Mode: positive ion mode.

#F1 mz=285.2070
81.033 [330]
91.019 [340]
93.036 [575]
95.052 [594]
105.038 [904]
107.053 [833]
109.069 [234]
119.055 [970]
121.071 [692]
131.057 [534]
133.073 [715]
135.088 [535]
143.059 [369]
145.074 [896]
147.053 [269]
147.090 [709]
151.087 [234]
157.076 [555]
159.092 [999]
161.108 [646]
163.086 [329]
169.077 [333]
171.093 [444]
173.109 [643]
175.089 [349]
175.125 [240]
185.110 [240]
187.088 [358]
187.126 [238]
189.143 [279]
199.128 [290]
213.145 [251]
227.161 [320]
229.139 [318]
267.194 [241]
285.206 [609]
Fragments with one fitting formula: 169.077 C11H9N2+, 161.108 C10H13N2+, 159.092 C10H11N2+, 157.076 C10H9N2+, 81.033 C5H5O+. Formula: undetermined. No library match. Observed at 399 s.

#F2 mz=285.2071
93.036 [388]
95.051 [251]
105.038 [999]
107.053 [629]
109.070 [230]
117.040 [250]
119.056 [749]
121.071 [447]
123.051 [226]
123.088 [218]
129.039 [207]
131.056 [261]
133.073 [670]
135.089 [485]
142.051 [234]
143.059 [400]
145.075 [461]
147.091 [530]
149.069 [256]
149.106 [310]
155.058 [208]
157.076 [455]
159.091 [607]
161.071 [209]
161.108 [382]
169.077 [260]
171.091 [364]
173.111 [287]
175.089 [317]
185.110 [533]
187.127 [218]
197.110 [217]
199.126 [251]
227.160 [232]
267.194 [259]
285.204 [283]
Fragments with one fitting formula: 159.091 C10H11N2+, 157.076 C10H9N2+. Formula: undetermined. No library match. Observed at 401 s.

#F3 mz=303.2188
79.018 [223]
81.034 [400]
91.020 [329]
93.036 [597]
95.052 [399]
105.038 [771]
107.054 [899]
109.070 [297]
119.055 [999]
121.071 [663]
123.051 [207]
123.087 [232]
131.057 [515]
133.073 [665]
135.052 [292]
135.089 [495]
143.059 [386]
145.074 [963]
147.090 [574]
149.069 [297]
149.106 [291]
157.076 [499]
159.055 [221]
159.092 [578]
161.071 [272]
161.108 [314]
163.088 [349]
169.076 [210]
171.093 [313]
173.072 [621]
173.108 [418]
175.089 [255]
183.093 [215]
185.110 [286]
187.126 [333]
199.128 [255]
Fragments with one fitting formula: 159.092 C10H11N2+, 157.076 C10H9N2+, 81.034 C5H5O+, 79.018 C5H3O+. Formula: undetermined. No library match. Observed at 387 s.

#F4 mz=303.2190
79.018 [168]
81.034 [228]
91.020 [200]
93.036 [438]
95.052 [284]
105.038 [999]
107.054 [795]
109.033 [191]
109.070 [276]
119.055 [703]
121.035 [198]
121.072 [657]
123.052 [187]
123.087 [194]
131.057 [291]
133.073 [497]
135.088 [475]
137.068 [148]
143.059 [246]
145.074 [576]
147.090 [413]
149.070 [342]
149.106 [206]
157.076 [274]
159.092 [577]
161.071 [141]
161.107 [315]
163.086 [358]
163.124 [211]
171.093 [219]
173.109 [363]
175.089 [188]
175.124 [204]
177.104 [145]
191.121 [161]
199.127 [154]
Fragments with one fitting formula: 161.107 C10H13N2+, 159.092 C10H11N2+, 157.076 C10H9N2+, 81.034 C5H5O+, 79.018 C5H3O+. Formula: undetermined. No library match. Observed at 378 s.

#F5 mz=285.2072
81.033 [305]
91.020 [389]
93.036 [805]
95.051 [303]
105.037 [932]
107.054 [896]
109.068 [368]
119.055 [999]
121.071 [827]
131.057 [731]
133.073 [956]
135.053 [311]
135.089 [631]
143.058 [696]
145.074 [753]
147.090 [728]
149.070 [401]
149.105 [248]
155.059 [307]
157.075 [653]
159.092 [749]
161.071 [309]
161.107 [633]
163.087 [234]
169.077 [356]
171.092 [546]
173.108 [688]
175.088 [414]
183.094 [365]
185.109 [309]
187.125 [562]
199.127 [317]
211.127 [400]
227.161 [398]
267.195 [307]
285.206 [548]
Precursor loses H2O to 267.195. Fragments with one fitting formula: 171.092 C11H11N2+, 161.107 C10H13N2+, 159.092 C10H11N2+, 81.033 C5H5O+. Formula: undetermined. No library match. Observed at 398 s.

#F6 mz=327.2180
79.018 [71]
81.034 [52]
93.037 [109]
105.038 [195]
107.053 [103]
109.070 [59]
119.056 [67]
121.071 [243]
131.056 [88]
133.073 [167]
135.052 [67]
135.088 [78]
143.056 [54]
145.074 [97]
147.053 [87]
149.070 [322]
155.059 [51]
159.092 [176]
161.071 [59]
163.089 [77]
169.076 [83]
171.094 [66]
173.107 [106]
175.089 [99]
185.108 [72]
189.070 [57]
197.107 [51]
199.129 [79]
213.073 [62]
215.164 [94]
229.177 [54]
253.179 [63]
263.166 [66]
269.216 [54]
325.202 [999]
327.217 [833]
Fragments with one fitting formula: 173.107 C11H13N2+, 159.092 C10H11N2+, 79.018 C5H3O+. Formula: undetermined. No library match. Observed at 377 s.

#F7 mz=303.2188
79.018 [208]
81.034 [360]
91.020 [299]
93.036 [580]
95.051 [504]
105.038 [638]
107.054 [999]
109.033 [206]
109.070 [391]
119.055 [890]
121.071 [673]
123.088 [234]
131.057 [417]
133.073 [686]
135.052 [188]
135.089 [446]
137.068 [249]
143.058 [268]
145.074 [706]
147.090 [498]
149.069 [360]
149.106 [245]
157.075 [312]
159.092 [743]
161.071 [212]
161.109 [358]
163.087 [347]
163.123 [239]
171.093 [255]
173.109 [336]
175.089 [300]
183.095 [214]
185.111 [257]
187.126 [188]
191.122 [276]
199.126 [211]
Fragments with one fitting formula: 163.123 C10H15N2+, 159.092 C10H11N2+, 81.034 C5H5O+, 79.018 C5H3O+. Formula: undetermined. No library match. Observed at 396 s.

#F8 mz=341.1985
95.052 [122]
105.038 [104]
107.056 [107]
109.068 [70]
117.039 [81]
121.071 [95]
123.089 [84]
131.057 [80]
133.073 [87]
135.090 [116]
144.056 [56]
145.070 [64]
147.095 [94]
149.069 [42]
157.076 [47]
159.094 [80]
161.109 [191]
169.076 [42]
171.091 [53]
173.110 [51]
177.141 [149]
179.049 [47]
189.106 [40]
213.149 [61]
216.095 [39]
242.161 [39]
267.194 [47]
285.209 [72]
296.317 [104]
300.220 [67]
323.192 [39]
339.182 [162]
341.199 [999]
Fragments with one fitting formula: 171.091 C11H11N2+, 157.076 C10H9N2+. Formula: undetermined. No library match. Observed at 392 s.

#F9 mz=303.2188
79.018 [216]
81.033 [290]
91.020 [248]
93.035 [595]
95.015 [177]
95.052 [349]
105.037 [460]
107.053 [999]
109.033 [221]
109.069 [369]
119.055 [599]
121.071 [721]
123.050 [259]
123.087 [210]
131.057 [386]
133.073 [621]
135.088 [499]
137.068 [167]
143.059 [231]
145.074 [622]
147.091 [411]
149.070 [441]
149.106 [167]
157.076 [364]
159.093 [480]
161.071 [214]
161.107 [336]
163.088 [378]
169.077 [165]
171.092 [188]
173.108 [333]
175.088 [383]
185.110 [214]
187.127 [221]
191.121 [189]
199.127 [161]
Fragments with one fitting formula: 171.092 C11H11N2+, 161.107 C10H13N2+, 157.076 C10H9N2+, 81.033 C5H5O+, 79.018 C5H3O+. Formula: undetermined. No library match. Observed at 399 s.

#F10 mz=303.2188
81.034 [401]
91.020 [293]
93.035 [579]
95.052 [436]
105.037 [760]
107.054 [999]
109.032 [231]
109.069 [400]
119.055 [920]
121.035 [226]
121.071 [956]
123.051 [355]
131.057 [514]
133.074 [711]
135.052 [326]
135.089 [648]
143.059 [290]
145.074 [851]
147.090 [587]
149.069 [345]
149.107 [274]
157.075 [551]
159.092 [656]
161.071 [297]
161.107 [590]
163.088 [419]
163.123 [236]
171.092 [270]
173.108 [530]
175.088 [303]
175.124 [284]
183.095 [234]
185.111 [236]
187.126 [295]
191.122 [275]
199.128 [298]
Fragments with one fitting formula: 171.092 C11H11N2+, 163.123 C10H15N2+, 161.107 C10H13N2+, 159.092 C10H11N2+, 157.075 C10H9N2+, 149.107 C9H13N2+, 81.034 C5H5O+. Formula: undetermined. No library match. Observed at 393 s.

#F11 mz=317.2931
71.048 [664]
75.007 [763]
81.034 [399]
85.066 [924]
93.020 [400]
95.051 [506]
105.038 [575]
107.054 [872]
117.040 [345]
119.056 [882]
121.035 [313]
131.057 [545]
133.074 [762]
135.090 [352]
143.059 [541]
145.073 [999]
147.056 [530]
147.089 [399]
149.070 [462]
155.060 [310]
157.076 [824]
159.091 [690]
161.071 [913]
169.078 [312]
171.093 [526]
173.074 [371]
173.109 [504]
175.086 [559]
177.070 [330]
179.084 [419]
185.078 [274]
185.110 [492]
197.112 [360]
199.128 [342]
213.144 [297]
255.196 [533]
Formula: undetermined. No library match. Observed at 392 s.

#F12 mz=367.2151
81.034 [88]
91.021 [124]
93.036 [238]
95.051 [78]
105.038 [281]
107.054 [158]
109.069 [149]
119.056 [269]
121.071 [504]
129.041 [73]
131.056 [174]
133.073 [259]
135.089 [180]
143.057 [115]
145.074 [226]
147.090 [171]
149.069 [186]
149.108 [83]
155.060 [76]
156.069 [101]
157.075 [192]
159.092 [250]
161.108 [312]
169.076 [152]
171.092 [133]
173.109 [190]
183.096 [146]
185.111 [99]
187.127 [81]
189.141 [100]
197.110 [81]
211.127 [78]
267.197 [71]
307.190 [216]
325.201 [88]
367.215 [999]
Fragments with one fitting formula: 159.092 C10H11N2+, 149.108 C9H13N2+, 81.034 C5H5O+. Formula: undetermined. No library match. Observed at 395 s.

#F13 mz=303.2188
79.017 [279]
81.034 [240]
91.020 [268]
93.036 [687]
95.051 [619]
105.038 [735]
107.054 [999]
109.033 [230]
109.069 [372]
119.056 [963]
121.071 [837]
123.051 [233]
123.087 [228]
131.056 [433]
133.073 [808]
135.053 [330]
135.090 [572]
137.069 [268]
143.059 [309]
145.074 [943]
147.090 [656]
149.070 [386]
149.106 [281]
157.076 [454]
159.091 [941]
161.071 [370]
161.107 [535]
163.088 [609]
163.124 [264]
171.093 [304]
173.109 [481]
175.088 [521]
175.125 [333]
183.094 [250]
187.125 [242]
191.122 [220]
Fragments with one fitting formula: 161.107 C10H13N2+, 157.076 C10H9N2+, 81.034 C5H5O+, 79.017 C5H3O+. Formula: undetermined. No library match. Observed at 400 s.

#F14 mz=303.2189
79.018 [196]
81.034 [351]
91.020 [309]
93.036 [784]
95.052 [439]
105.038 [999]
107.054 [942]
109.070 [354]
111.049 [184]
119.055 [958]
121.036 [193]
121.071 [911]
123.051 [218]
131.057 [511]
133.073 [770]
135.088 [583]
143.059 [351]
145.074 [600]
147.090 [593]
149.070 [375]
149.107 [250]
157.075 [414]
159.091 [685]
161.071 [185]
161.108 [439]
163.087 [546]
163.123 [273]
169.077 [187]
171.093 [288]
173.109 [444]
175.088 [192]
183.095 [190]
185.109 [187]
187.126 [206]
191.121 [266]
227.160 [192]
Fragments with one fitting formula: 163.123 C10H15N2+, 159.091 C10H11N2+, 81.034 C5H5O+, 79.018 C5H3O+. Formula: undetermined. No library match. Observed at 380 s.

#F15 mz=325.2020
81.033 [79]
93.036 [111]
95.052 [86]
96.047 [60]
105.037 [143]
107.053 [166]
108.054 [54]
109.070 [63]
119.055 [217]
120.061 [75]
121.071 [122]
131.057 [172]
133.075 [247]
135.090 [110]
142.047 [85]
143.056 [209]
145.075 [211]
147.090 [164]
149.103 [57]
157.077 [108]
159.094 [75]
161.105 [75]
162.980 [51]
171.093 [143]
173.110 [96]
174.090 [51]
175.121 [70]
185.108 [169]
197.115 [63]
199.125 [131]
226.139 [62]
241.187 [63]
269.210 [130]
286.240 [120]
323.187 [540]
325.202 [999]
Fragments with one fitting formula: 157.077 C10H9N2+, 81.033 C5H5O+. Formula: undetermined. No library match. Observed at 388 s.

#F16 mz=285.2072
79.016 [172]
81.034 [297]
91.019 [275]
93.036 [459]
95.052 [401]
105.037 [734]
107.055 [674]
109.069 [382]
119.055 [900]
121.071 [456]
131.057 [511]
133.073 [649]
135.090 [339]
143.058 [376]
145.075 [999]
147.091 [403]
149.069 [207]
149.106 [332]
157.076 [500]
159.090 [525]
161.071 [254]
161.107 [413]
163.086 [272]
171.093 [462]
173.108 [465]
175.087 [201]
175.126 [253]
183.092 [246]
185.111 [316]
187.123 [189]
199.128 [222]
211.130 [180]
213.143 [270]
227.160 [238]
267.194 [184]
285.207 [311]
Fragments with one fitting formula: 161.107 C10H13N2+, 157.076 C10H9N2+, 81.034 C5H5O+. Formula: undetermined. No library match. Observed at 390 s.

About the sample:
Sample origin: Sarcophyton glaucum
MS platform: maXis
Study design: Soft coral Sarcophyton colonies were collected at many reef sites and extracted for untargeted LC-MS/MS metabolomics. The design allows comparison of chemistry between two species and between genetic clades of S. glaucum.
Method: C18 reverse phase, ESI positive, maXis
Extract: dichloromethane-methanol (1:1)
Material: soft coral tissue, dried
Latitude and longitude as deposited: 7.21 N, 134.38 E
Genotype: clade F
Study: Sarcophyton coral samples from Palau
